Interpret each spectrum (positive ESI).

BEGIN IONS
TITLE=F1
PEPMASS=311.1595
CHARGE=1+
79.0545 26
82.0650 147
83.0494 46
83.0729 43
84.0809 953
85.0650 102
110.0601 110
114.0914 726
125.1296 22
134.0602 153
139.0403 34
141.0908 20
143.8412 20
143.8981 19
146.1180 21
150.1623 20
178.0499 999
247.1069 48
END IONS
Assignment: Tentative formulas, best first: C15H23N2O5+ (score 0.68, explains 86%). If right, neutral C15H22N2O5, [M+H]+. Assuming C15H23N2O5+: peaks explained: 247.1069 C13H15N2O3+, 178.0499 C9H8NO3+, 134.0602 C8H8NO+, 114.0914 C6H12NO+, 110.0601 C6H8NO+, 85.0650 C5H9O+, 84.0809 C5H10N+, 83.0494 C5H7O+, 82.0650 C5H8N+. tR 2.7 min.

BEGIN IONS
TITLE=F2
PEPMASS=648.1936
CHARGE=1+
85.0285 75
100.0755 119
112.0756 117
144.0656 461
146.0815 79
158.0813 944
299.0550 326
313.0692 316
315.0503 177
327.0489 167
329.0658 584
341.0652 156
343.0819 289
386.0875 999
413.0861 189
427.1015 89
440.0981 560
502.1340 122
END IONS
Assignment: Fragments with one fitting formula: 158.0813 C7H12NO3+, 146.0815 C6H12NO3+, 144.0656 C6H10NO3+, 112.0756 C6H10NO+, 100.0755 C5H10NO+, 85.0285 C4H5O2+. Tentative formulas, best first: C30H34NO15+ (score 0.38, explains 94%). tR 2.6 min.

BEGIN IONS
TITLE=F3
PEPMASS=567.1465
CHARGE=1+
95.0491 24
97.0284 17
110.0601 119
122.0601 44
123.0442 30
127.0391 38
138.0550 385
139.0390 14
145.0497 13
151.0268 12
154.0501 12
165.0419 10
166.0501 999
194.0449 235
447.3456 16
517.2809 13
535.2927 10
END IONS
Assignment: Fragments with one fitting formula: 138.0550 C7H8NO2+, 110.0601 C6H8NO+. Tentative formulas, best first: C24H27N2O14+ (score 0.17, explains 92%). tR 2.7 min.

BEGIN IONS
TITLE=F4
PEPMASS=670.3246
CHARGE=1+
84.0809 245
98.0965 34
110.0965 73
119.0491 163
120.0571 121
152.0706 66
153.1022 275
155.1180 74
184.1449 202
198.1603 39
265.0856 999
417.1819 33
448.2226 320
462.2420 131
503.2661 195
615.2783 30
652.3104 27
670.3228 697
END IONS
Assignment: Fragments with one fitting formula: 155.1180 C8H15N2O+, 153.1022 C8H13N2O+, 152.0706 C8H10NO2+, 110.0965 C7H12N+, 84.0809 C5H10N+. Possible markers: 84.0809 (lysine or pipecolate immonium). Tentative formulas, best first: C37H44N5O7+ (score 0.09, explains 91%). tR 3.2 min.

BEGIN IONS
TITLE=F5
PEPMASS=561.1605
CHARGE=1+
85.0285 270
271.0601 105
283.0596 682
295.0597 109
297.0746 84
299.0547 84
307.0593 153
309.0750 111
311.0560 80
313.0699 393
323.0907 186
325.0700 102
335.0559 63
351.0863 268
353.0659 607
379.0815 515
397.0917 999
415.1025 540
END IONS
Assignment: [M+H]+ of C27H28O13; probably cassiaoccidentalin A, CC1OC(c2c(O)cc3oc(-c4ccc(O)cc4)cc(=O)c3c2O)C(OC2OC(C)C(O)C(O)C2O)C(=O)C1O or a near isomer. Confidence 0.90. tR 3.0 min.
Structure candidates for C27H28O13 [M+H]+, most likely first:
cassiaoccidentalin A, CC1OC(c2c(O)cc3oc(-c4ccc(O)cc4)cc(=O)c3c2O)C(OC2OC(C)C(O)C(O)C2O)C(=O)C1O (0.16)
CC1OC(c2c(O)cc(O)c3c(=O)cc(-c4ccc(O)cc4)oc23)C(OC2OC(C)C(O)C(O)C2O)C(=O)C1O (0.04)
not listed (0.80)
Peak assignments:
85.0285 C4H5O2+
271.0601 C15H11O5+
283.0596 C16H11O5+
295.0597 C17H11O5+
299.0547 C16H11O6+
307.0593 C18H11O5+
309.0750 C18H13O5+
311.0560 C17H11O6+
313.0699 C17H13O6+
323.0907 C19H15O5+
325.0700 C18H13O6+
335.0559 C19H11O6+
351.0863 C20H15O6+
353.0659 C19H13O7+
379.0815 C21H15O7+ (loss of C6H14O6)
397.0917 C21H17O8+ (loss of C6H12O5)
415.1025 C21H19O9+ (loss of C6H10O4)

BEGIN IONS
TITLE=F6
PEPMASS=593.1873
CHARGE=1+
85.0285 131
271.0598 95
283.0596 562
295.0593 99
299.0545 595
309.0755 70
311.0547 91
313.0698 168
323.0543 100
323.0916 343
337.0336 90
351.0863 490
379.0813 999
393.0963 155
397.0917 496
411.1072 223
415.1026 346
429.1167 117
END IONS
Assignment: C28H33O14+; most likely C28H32O14 as [M+H]+. No structure assigned. Confidence 0.97. tR 3.3 min.
Peak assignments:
85.0285 C4H5O2+
271.0598 C15H11O5+
283.0596 C16H11O5+
295.0593 C17H11O5+
299.0545 C16H11O6+
309.0755 C18H13O5+
311.0547 C17H11O6+
313.0698 C17H13O6+
323.0543 C18H11O6+
323.0916 C19H15O5+
351.0863 C20H15O6+
397.0917 C21H17O8+ (loss of C7H16O6)
411.1072 C22H19O8+ (loss of C6H14O6)
415.1026 C21H19O9+ (loss of C7H14O5)
429.1167 C22H21O9+ (loss of C6H12O5)

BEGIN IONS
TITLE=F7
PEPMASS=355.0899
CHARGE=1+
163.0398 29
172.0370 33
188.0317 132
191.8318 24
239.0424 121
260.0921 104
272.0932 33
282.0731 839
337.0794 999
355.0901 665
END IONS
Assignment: Best ion formula, uncertain: C16H16N2NaO6+. Confidence 0.58. tR 3.0 min.
Peak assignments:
188.0317 C8H7NNaO3+ (loss of C8H9NO3)
239.0424 C11H8N2NaO3+ (loss of C5H8O3)
260.0921 C14H14NO4+ (loss of C2H2NNaO2)
282.0731 C14H13NNaO4+ (loss of C2H3NO2)
337.0794 C16H14N2NaO5+ (loss of H2O)
355.0901 C16H16N2NaO6+ (precursor)

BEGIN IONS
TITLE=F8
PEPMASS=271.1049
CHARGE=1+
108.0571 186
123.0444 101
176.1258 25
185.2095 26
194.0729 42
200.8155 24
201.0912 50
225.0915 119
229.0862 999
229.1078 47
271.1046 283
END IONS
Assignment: Ion formula C13H16N2NaO3+; adduct and structure open. Another ion of the same compound would help confirm this. Much of the strong signal is not assigned to this ion. tR 2.9 min.

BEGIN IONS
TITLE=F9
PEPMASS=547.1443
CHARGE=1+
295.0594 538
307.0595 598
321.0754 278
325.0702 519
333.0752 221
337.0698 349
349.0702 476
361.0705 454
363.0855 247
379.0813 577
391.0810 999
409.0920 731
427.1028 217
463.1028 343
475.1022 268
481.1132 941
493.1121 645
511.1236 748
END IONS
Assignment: Ion formula C26H27O13+; adduct and structure open. Confidence 1.00. tR 3.1 min.
Peak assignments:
295.0594 C17H11O5+
307.0595 C18H11O5+
321.0754 C19H13O5+
325.0702 C18H13O6+
333.0752 C20H13O5+
337.0698 C19H13O6+
349.0702 C20H13O6+ (loss of C6H14O7)
363.0855 C21H15O6+ (loss of C5H12O7)
379.0813 C21H15O7+ (loss of C5H12O6)
409.0920 C22H17O8+ (loss of C4H10O5)
427.1028 C22H19O9+ (loss of C4H8O4)
463.1028 C25H19O9+ (loss of CH8O4)
475.1022 C26H19O9+ (loss of H8O4)
481.1132 C25H21O10+ (loss of CH6O3)
493.1121 C26H21O10+ (loss of 3 H2O)
511.1236 C26H23O11+ (loss of 2 H2O)

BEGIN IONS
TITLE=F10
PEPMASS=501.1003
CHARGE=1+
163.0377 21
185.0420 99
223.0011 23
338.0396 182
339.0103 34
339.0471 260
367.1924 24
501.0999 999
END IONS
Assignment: [M+Na]+ of C22H22O12; a weak lead is Isorhamnetin-3-O-glucoside, COc1cc(-c2oc3cc(O)cc(O)c3c(=O)c2OC2OC(CO)C(O)C(O)C2O)ccc1O or something close to it. Confidence 0.63. tR 2.8 min.
Structure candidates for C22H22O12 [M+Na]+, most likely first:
Isorhamnetin-3-O-glucoside, COc1cc(-c2oc3cc(O)cc(O)c3c(=O)c2OC2OC(CO)C(O)C(O)C2O)ccc1O (0.63)
Rhamnetin 3-galactoside, COc1cc(O)c2c(=O)c(OC3OC(CO)C(O)C(O)C3O)c(-c3ccc(O)c(O)c3)oc2c1 (0.20)
not listed (0.17)
Peak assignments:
185.0420 C6H10NaO5+
338.0396 C16H11NaO7+•
339.0103 C15H8NaO8+ (loss of C7H14O4)
339.0471 C16H12NaO7+ (loss of C6H10O5)
501.0999 C22H22NaO12+ (precursor)

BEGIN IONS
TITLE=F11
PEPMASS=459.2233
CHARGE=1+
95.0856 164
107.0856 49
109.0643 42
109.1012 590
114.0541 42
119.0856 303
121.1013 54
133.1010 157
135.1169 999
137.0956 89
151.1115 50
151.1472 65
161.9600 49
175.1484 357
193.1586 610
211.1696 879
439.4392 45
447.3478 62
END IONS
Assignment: [M+H]+ of C22H34O10; a weak lead is CC1=CC(=O)CC(C)(C)C1CCC(C)OC1OC(COC(=O)CC(=O)O)C(O)C(O)C1O or something close to it. Confidence 0.69. tR 3.0 min.
Structure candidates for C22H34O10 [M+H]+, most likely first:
CC1=CC(=O)CC(C)(C)C1CCC(C)OC1OC(COC(=O)CC(=O)O)C(O)C(O)C1O (0.69)
not listed (0.31)
Peak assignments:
95.0856 C7H11+
107.0856 C8H11+
109.0643 C7H9O+
109.1012 C8H13+
119.0856 C9H11+
121.1013 C9H13+
133.1010 C10H13+
135.1169 C10H15+
137.0956 C9H13O+
151.1115 C10H15O+
175.1484 C13H19+
193.1586 C13H21O+
211.1696 C13H23O2+

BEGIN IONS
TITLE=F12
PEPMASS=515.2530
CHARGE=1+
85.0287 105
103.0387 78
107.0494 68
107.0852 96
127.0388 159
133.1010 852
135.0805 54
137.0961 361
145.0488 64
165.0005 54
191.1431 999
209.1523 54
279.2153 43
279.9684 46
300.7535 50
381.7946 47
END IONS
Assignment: Fragments with one fitting formula: 137.0961 C9H13O+, 135.0805 C9H11O+, 133.1010 C10H13+, 127.0388 C6H7O3+, 107.0852 C8H11+, 107.0494 C7H7O+, 103.0387 C4H7O3+, 85.0287 C4H5O2+. tR 3.0 min.

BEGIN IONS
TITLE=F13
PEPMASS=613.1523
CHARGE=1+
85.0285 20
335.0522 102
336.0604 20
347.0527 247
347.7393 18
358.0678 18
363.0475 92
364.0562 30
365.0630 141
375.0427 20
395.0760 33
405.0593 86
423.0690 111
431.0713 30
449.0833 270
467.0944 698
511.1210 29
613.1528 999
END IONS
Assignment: [M+Na]+ of C28H30O14; a weak lead is 3'-O-Methylmaysin, COc1cc(-c2cc(=O)c3c(O)c(C4OC(C)C(=O)C(O)C4OC4OC(C)C(O)C(O)C4O)c(O)cc3o2)ccc1O or something close to it. Class: Flavonoids. Confidence 0.52. tR 3.1 min.
Peak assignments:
335.0522 C17H12NaO6+
347.0527 C18H12NaO6+
363.0475 C18H12NaO7+
365.0630 C18H14NaO7+
395.0760 C21H15O8+
405.0593 C20H14NaO8+
423.0690 C20H16NaO9+ (loss of C8H14O5)
449.0833 C22H18NaO9+ (loss of C6H12O5)
467.0944 C22H20NaO10+ (loss of C6H10O4)
511.1210 C24H24NaO11+ (loss of C4H6O3)
613.1528 C28H30NaO14+ (precursor)

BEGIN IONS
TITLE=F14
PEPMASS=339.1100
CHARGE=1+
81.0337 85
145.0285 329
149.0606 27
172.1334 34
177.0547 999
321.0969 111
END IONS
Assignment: Fragments with one fitting formula: 81.0337 C5H5O+. Tentative formulas, best first: C16H20ClN2O4+ (score 0.28, explains 87%). tR 3.3 min.

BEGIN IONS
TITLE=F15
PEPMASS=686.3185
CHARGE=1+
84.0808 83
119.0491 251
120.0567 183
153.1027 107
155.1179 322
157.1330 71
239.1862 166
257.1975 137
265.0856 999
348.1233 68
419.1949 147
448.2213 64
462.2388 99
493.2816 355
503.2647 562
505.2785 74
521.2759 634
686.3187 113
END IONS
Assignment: Fragments with one fitting formula: 155.1179 C8H15N2O+, 153.1027 C8H13N2O+, 84.0808 C5H10N+. tR 3.1 min.

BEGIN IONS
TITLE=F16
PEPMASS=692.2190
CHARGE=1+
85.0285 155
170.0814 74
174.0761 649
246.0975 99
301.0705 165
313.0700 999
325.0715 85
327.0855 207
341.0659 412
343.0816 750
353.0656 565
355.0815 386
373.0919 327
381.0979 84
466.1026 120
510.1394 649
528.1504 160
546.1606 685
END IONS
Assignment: C32H38NO16+; most likely C32H37NO16 as [M+H]+. No structure assigned. Confidence 0.81. tR 3.2 min.
Peak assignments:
85.0285 C4H5O2+
170.0814 C8H12NO3+
174.0761 C7H12NO4+
246.0975 C10H16NO6+
301.0705 C16H13O6+
313.0700 C17H13O6+
325.0715 C18H13O6+
327.0855 C18H15O6+
341.0659 C18H13O7+
343.0816 C18H15O7+
353.0656 C19H13O7+
355.0815 C19H15O7+
373.0919 C19H17O8+
381.0979 C21H17O7+
510.1394 C26H24NO10+ (loss of C6H14O6)
528.1504 C26H26NO11+ (loss of C6H12O5)
546.1606 C26H28NO12+ (loss of C6H10O4)

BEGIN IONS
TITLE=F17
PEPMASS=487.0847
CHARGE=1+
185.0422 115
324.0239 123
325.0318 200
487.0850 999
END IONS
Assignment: [M+Na]+ of C21H20O12; a weak lead is Hyperoside, O=c1c(OC2OC(CO)C(O)C(O)C2O)c(-c2ccc(O)c(O)c2)oc2cc(O)cc(O)c12 or something close to it. Confidence 0.65. tR 2.6 min.
Structure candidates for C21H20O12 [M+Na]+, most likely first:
Hyperoside, O=c1c(OC2OC(CO)C(O)C(O)C2O)c(-c2ccc(O)c(O)c2)oc2cc(O)cc(O)c12 (0.65)
Isoquercitroside, O=c1c(OC2OC(C(O)CO)C(O)C2O)c(-c2ccc(O)c(O)c2)oc2cc(O)cc(O)c12 (0.08)
not listed (0.27)
Peak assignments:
185.0422 C6H10NaO5+
324.0239 C15H9NaO7+•
325.0318 C15H10NaO7+ (loss of C6H10O5)
487.0850 C21H20NaO12+ (precursor)

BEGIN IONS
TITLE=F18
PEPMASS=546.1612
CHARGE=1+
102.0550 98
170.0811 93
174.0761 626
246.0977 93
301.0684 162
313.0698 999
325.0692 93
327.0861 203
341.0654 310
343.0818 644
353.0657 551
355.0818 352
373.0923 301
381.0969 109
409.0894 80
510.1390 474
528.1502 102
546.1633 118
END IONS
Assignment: Best ion formula, uncertain: C26H28NO12+. Confidence 0.51. tR 3.2 min.
Peak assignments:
170.0811 C8H12NO3+
174.0761 C7H12NO4+
246.0977 C10H16NO6+
313.0698 C17H13O6+
327.0861 C18H15O6+
341.0654 C18H13O7+
343.0818 C18H15O7+
353.0657 C19H13O7+ (loss of C7H15NO5)
355.0818 C19H15O7+ (loss of C7H13NO5)
373.0923 C19H17O8+ (loss of C7H11NO4)
381.0969 C21H17O7+ (loss of C5H11NO5)
510.1390 C26H24NO10+ (loss of 2 H2O)
528.1502 C26H26NO11+ (loss of H2O)
546.1633 C26H28NO12+ (precursor)

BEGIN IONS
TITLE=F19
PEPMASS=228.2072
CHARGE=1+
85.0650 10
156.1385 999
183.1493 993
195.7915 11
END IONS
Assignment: Best ion formula, uncertain: C12H26N3O+. Confidence 0.85. tR 2.9 min.
Peak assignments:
156.1385 C9H18NO+ (loss of C3H8N2)
183.1493 C10H19N2O+ (loss of C2H7N)

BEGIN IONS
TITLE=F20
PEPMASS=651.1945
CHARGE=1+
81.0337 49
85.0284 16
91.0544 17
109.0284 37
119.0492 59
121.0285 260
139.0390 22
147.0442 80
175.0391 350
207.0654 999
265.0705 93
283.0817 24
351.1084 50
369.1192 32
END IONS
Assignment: [M+H-H2O]+ of C30H36O17; a weak lead is Tenuifoliside B, COc1cc(C=CC(=O)OC2C(O)C(CO)OC2(CO)OC2OC(COC(=O)c3ccc(O)cc3)C(O)C(O)C2O)cc(OC)c1O or something close to it. Confidence 0.53. tR 2.8 min.
Structure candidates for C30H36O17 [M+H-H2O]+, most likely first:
Tenuifoliside B, COc1cc(C=CC(=O)OC2C(O)C(CO)OC2(CO)OC2OC(COC(=O)c3ccc(O)cc3)C(O)C(O)C2O)cc(OC)c1O (0.53)
COc1cc(C=CC(=O)OCC2OC(OC3(CO)OC(CO)C(O)C3OC(=O)c3ccc(O)cc3)C(O)C(O)C2O)cc(OC)c1O (in silico) (0.07)
not listed (0.40)
Peak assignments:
81.0337 C5H5O+
119.0492 C8H7O+
121.0285 C7H5O2+
147.0442 C9H7O2+
175.0391 C10H7O3+
207.0654 C11H11O4+
265.0705 C13H13O6+
351.1084 C17H19O8+

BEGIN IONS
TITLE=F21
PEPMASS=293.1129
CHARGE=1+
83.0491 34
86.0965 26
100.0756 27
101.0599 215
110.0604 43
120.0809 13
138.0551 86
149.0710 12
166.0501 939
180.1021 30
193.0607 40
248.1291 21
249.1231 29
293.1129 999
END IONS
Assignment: Tentative formulas, best first: C14H17N2O5+ (score 0.88, explains 96%). If right, neutral C14H16N2O5, [M+H]+. Assuming C14H17N2O5+: peaks explained: 193.0607 C9H9N2O3+, 166.0501 C8H8NO3+, 138.0551 C7H8NO2+, 110.0604 C6H8NO+, 101.0599 C5H9O2+. tR 2.8 min.

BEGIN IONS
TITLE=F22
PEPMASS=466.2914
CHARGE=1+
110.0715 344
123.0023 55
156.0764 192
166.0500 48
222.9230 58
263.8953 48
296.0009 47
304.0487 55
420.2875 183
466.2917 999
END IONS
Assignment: Fragments with one fitting formula: 156.0764 C6H10N3O2+, 110.0715 C5H8N3+. Possible markers: 110.0715 (histidine immonium). tR 3.0 min.

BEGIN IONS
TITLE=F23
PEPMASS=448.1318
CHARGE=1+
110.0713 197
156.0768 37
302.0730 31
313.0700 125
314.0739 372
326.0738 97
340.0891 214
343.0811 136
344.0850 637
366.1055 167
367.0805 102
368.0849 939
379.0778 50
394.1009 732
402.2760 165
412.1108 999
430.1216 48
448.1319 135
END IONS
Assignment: Best ion formula, uncertain: C22H23O10+. The selected precursor is its M+1 isotope peak. tR 3.2 min.

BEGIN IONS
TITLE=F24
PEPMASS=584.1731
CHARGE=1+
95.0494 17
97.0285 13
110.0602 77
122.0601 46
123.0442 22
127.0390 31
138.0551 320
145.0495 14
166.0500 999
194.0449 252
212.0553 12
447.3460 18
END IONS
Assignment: Best ion formula, uncertain: C24H30N3O14+. Confidence 0.50. tR 2.7 min.
Peak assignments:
110.0602 C6H8NO+
122.0601 C7H8NO+
138.0551 C7H8NO2+
166.0500 C8H8NO3+
194.0449 C9H8NO4+

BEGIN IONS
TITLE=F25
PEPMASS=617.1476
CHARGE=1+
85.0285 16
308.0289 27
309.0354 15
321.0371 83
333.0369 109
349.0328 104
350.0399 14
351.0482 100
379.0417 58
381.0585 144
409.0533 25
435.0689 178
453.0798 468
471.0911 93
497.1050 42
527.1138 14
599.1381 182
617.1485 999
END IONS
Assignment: [M+Na]+ of C27H30O15; probably 2''-O-rhamnosylisoorietin, CC1OC(OC2C(c3c(O)cc4oc(-c5ccc(O)c(O)c5)cc(=O)c4c3O)OC(CO)C(O)C2O)C(O)C(O)C1O or a near isomer. Confidence 0.84. tR 2.8 min.
Structure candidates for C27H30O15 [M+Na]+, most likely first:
2''-O-rhamnosylisoorietin, CC1OC(OC2C(c3c(O)cc4oc(-c5ccc(O)c(O)c5)cc(=O)c4c3O)OC(CO)C(O)C2O)C(O)C(O)C1O (0.32)
Orientin 2''-O-rhamnoside, CC1OC(OC2C(c3c(O)cc(O)c4c(=O)cc(-c5ccc(O)c(O)c5)oc34)OC(CO)C(O)C2O)C(O)C(O)C1O (0.04)
not listed (0.64)
Peak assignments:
321.0371 C16H10NaO6+
333.0369 C17H10NaO6+
349.0328 C17H10NaO7+
351.0482 C17H12NaO7+
379.0417 C18H12NaO8+
381.0585 C18H14NaO8+
409.0533 C19H14NaO9+
435.0689 C21H16NaO9+ (loss of C6H14O6)
453.0798 C21H18NaO10+ (loss of C6H12O5)
471.0911 C21H20NaO11+ (loss of C6H10O4)
497.1050 C23H22NaO11+ (loss of C4H8O4)
599.1381 C27H28NaO14+ (loss of H2O)
617.1485 C27H30NaO15+ (precursor)

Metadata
Organism: Zea mays, Bacillus subtilis
Acquired on: Q-Exactive
Preparation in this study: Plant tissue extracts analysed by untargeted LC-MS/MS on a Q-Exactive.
Material: sprout
Time: time point T2
Study: Corn Time Laps II
MassIVE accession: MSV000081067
